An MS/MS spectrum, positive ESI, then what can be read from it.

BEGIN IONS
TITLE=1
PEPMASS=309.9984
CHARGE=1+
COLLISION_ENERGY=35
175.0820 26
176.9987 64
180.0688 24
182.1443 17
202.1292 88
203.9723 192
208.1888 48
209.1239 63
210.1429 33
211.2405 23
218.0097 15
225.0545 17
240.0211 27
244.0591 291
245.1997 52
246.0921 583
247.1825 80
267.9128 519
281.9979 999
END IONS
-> Reads as inorganic or metal-containing ion. This scan alone may not settle the call. Eluted at 55.8 min.

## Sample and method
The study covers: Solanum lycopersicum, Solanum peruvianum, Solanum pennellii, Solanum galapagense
MS platform: LTQ-FT (Thermo Fisher Scientific)
This injection: cultivar: LA1408; organism: Solanum galapagense; tissue: fruit
Dataset: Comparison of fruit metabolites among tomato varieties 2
